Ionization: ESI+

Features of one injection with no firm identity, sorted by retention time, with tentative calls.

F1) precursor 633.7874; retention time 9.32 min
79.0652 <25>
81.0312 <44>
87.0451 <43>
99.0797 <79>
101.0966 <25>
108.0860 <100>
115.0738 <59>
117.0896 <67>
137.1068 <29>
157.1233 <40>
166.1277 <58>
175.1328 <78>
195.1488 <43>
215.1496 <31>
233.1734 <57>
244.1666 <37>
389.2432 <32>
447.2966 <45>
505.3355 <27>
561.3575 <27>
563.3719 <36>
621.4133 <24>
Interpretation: By mass alone: 137.1068 C8H13N2+, 101.0966 C6H13O+.

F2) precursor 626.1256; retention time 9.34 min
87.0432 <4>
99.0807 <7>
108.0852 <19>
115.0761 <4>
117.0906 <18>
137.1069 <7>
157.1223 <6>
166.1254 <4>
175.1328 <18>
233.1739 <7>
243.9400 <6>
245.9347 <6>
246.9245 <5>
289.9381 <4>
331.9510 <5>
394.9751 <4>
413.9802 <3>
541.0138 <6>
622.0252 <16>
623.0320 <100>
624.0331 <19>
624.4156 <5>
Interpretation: By mass alone: 157.1223 C9H17O2+, 137.1069 C8H13N2+, 117.0906 C6H13O2+, 99.0807 C6H11O+.

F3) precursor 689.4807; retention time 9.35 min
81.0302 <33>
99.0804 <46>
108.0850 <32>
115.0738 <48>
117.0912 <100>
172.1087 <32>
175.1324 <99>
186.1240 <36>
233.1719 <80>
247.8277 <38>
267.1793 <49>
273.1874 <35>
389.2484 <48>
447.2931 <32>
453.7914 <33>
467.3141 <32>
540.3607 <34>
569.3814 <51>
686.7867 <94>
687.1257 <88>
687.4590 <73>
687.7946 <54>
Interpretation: By mass alone: 117.0912 C6H13O2+, 99.0804 C6H11O+.

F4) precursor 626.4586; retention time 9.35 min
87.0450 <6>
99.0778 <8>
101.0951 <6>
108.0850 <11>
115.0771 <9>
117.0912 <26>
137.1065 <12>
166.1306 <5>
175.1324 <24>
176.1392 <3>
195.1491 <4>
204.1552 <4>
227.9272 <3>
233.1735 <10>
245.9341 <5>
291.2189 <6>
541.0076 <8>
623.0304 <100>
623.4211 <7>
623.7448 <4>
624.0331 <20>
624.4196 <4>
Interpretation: By mass alone: 137.1065 C8H13N2+, 117.0912 C6H13O2+.

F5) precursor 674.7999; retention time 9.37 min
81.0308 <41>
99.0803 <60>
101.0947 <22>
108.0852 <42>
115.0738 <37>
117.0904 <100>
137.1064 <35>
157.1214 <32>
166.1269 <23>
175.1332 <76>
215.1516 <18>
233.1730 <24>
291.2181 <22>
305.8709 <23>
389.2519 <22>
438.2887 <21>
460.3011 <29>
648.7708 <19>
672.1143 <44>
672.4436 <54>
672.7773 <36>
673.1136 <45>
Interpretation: By mass alone: 137.1064 C8H13N2+, 99.0803 C6H11O+.

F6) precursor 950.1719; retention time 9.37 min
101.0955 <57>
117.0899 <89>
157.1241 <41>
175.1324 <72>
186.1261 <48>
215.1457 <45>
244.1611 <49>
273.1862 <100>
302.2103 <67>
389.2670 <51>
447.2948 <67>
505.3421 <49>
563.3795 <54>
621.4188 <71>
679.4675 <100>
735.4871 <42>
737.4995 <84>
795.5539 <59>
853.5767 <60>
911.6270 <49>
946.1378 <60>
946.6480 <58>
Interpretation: No confident match or formula.

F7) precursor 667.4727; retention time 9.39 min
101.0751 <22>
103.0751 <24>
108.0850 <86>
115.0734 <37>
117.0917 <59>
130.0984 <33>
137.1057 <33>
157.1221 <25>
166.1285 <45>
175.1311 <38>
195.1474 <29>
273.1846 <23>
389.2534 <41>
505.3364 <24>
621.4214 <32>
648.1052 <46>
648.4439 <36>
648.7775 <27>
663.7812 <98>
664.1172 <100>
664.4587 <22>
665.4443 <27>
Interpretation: By mass alone: 157.1221 C9H17O2+, 103.0751 C5H11O2+.

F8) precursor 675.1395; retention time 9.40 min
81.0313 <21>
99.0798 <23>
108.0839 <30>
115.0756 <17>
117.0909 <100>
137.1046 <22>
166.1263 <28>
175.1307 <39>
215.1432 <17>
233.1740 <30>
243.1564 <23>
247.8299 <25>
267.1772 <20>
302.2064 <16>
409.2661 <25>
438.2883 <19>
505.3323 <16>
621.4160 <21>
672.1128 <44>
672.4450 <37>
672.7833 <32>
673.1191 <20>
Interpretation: By mass alone: 117.0909 C6H13O2+, 115.0756 C6H11O2+.

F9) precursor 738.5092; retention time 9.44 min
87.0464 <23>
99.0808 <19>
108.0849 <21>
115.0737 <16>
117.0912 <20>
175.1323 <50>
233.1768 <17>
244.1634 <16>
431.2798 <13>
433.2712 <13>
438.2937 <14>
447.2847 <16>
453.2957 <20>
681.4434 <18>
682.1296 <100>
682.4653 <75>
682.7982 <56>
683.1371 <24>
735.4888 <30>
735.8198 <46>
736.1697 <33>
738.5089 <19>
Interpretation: By mass alone: 117.0912 C6H13O2+, 99.0808 C6H11O+.

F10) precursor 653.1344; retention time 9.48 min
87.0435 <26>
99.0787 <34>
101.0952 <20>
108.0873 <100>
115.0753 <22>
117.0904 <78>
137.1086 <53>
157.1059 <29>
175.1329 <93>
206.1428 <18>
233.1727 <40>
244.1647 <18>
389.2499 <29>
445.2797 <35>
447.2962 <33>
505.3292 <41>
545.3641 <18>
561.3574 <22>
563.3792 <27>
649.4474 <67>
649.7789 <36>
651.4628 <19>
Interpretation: By mass alone: 115.0753 C6H11O2+, 87.0435 C4H7O2+.

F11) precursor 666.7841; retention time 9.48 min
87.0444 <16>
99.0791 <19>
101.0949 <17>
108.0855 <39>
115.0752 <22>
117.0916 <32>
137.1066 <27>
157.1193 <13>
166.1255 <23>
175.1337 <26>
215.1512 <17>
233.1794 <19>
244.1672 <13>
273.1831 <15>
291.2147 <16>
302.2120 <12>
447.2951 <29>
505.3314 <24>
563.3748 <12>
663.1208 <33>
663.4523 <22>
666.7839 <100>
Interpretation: By mass alone: 137.1066 C8H13N2+, 115.0752 C6H11O2+, 87.0444 C4H7O2+.

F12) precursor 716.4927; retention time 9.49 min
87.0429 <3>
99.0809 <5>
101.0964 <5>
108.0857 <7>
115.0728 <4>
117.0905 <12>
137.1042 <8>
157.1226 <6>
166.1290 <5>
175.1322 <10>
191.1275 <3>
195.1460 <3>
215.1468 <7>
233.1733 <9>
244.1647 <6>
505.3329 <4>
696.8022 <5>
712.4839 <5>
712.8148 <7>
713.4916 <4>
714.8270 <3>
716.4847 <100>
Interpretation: By mass alone: 157.1226 C9H17O2+, 101.0964 C6H13O+, 99.0809 C6H11O+.

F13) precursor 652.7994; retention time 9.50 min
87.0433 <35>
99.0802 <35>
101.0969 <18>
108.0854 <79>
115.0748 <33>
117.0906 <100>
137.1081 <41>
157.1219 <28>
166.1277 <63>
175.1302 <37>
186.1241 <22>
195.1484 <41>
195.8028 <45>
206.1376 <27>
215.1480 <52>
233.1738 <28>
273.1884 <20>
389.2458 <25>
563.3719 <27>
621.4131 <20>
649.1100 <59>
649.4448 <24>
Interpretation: By mass alone: 157.1219 C9H17O2+, 99.0802 C6H11O+, 87.0433 C4H7O2+.

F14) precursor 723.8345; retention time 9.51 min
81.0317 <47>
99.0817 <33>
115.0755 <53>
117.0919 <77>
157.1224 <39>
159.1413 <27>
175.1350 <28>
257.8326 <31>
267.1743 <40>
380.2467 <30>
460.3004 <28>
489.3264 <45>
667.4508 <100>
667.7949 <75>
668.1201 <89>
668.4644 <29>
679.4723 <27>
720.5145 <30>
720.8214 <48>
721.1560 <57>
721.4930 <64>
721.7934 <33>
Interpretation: By mass alone: 157.1224 C9H17O2+, 115.0755 C6H11O2+.

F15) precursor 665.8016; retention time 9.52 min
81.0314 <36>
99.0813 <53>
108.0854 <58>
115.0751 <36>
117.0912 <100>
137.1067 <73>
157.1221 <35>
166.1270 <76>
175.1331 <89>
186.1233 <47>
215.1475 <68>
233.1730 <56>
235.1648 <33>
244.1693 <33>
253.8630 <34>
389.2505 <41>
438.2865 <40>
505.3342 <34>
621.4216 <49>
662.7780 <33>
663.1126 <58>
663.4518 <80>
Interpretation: By mass alone: 157.1221 C9H17O2+, 137.1067 C8H13N2+, 117.0912 C6H13O2+, 115.0751 C6H11O2+.
